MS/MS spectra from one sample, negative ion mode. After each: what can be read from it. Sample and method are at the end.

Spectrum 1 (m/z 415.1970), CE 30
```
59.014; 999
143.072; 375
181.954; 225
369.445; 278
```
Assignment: Ion formula C20H31O9-; adduct and structure open. This scan alone may not settle the call. The spectrum may be mixed. RT 1070 s.
Fragment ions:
143.072 C7H11O3-
59.014 C2H3O2-

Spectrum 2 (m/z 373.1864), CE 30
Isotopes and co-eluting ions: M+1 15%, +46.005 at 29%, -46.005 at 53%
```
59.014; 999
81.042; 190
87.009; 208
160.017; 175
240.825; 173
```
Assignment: Ion formula probably C18H29O8-. RT 1068 s.
Fragment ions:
87.009 C3H3O3-
59.014 C2H3O2-

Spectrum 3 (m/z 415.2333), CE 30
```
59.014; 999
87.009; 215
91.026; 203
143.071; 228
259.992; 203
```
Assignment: Ion formula probably C21H35O8-. The spectrum may be mixed. RT 1068 s.
Fragment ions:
143.071 C7H11O3-
87.009 C3H3O3-
59.014 C2H3O2-

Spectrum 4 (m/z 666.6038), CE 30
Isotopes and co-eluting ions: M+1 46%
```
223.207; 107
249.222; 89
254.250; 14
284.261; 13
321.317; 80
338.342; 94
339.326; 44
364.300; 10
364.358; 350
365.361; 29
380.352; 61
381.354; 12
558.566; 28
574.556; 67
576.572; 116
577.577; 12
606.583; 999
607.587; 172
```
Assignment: Ion C41H80NO5-, likely [M+CH3COO]- of C39H77NO3; structure open. Likely class: Sphingolipids. RT 1071 s.
Fragment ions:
606.583 C39H76NO3- loss of C2H4O2
576.572 C38H74NO2- loss of C3H6O3
574.556 C38H72NO2- loss of C3H8O3
364.358 C24H46NO-
339.326 C22H43O2-
338.342 C22H44NO-
321.317 C22H41O-
249.222 C17H29O-
223.207 C15H27O-

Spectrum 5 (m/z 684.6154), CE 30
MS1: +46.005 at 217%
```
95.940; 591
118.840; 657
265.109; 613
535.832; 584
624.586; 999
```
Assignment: Reads as inorganic or metal-containing ion. RT 1068 s.

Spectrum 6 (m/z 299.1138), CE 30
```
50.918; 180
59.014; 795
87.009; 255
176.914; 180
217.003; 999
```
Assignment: Ion formula probably C14H19O7-. This scan alone may not settle the call. The spectrum may be mixed. RT 1070 s.

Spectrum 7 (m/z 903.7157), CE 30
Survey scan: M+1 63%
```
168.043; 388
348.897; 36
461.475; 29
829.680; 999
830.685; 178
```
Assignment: A weak lead: SM 43:1;O3, C48H97N2O7P, [M+CH3COO]-. RT 1071 s.
Fragment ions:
829.680 C47H94N2O7P- loss of C3H6O2
168.043 C4H11NO4P-

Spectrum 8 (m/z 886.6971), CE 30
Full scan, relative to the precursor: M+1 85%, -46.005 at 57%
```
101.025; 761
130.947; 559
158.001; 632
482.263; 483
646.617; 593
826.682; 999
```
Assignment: Ion formula probably C50H96NO11-. RT 1068 s.

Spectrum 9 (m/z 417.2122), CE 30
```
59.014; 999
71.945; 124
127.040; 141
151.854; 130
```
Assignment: Ion formula probably C20H33O9-. The spectrum may be mixed. RT 1067 s.
Fragment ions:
127.040 C6H7O3-
59.014 C2H3O2-

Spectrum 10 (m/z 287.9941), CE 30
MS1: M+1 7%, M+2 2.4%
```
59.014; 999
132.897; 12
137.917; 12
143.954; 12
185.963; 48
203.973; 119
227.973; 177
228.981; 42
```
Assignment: Losses from the precursor: C2H4O2 to 227.973. Tentative formulas, best first: C8H8N3O5P2- (91% of fragment height). If right, neutral C8H9N3O5P2, [M-H]-. Assuming C8H8N3O5P2-: assigned ions: 227.973 C6H4N3O3P2-, 203.973 C4H4N3O3P2-, 59.014 C2H3O2-. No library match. RT 1068 s.

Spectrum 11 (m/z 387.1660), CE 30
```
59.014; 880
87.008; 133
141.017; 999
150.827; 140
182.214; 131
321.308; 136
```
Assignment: Ion formula probably C18H27O9-. This scan alone may not settle the call. Some main peaks are unassigned, so the spectrum may be mixed. The spectrum may be mixed. RT 1070 s.

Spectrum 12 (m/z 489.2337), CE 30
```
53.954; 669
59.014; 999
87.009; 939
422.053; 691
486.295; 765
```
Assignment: Ion formula probably C23H37O11-. Another ion of the same compound would help confirm this. Some main peaks are unassigned, so the spectrum may be mixed. The spectrum may be mixed. RT 1069 s.

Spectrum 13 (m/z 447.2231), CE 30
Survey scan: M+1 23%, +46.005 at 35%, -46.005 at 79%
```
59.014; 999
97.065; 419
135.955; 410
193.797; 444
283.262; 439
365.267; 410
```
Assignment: Ion formula probably C21H35O10-. RT 1070 s.

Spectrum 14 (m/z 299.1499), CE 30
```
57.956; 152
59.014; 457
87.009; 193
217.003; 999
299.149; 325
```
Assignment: Ion formula C15H23O6-; adduct and structure open. Another ion of the same compound would help confirm this. The spectrum may be mixed. RT 1067 s.

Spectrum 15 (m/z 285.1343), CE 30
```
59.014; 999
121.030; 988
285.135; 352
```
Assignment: Ion formula probably C14H21O6-. The spectrum may be mixed. RT 1069 s.
Fragment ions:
285.135 precursor
121.030 C7H5O2-
59.014 C2H3O2-

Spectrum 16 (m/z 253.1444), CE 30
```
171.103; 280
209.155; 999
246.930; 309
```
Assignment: Ion C14H21O4-, likely [M-H]- of C14H22O4; structure open. The spectrum may be mixed. RT 1068 s.
Possible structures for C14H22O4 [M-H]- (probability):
C=C1C(=O)OC(CCCCCCCC)C1C(=O)O: 26%
4-methyl-2-octyl-5-oxo-2H-furan-3-carboxylic acid, CCCCCCCCC1OC(=O)C(C)=C1C(=O)O: 5%
other: 69%
Fragment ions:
209.155 C13H21O2- loss of CO2
171.103 C9H15O3- loss of C5H6O

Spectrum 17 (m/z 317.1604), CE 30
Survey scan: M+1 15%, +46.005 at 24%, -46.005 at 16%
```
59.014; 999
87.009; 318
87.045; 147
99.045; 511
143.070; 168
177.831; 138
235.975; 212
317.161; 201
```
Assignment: Ion formula probably C15H25O7-. RT 1071 s.
Fragment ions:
317.161 precursor
99.045 C5H7O2-
87.045 C4H7O2-
87.009 C3H3O3-
59.014 C2H3O2-

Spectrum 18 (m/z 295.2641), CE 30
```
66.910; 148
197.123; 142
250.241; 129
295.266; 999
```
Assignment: Ion formula C19H35O2-; adduct and structure open. Possibly formed in the source. The spectrum may be mixed. RT 1069 s.

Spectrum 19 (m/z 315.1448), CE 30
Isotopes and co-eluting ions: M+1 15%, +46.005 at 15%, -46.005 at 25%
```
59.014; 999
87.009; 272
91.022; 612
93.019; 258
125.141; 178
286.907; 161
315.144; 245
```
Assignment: Ion formula C15H23O7-; adduct and structure open. This scan alone may not settle the call. RT 1068 s.
Fragment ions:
315.144 precursor
93.019 C2H5O4-
87.009 C3H3O3-
59.014 C2H3O2-

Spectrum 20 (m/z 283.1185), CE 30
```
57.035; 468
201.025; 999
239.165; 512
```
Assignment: Ion formula probably C14H19O6-. This scan alone may not settle the call. The spectrum may be mixed. RT 1068 s.

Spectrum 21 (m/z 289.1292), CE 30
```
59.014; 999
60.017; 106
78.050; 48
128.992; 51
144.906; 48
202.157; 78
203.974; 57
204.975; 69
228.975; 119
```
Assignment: Ion formula probably C13H21O7-. This scan alone may not settle the call. The spectrum may be mixed. RT 1067 s.
Fragment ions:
59.014 C2H3O2-

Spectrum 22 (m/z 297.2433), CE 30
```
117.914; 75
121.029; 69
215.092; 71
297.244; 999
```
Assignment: Ion formula probably C18H33O3-. This scan alone may not settle the call. The spectrum may be mixed. RT 1068 s.

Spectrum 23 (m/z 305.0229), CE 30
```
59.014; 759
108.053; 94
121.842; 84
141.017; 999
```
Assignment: Probably not a sample metabolite as such: salt cluster ion, C8H12O8Na3-. This scan alone may not settle the call. The spectrum may be mixed. RT 1067 s.

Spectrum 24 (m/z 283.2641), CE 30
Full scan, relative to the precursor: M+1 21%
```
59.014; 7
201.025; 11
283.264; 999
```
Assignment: Ion formula C18H35O2-; adduct and structure open. Possibly formed in the source. RT 1069 s.

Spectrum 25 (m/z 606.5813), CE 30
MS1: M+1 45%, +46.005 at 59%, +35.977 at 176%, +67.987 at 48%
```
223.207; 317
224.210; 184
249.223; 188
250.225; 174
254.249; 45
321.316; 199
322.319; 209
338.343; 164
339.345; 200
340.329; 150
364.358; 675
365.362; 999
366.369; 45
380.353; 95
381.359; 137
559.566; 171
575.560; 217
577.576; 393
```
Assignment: Ion formula C39H76NO3-; adduct and structure open. RT 1067 s.

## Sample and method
Sample origin: Caenorhabditis elegans
MS platform: Thermo Orbitrap ID-X Tribrid
Time: day 1 adult
Method: negative mode lipidomics, C18
Medium: NGM plates with OP50, 51 mM NaCl
Material: whole worms (day 1 adults)
Genotype: osm-8(dr170) mutant
Sample metadata: sample source: C.Elegans tissue
Title: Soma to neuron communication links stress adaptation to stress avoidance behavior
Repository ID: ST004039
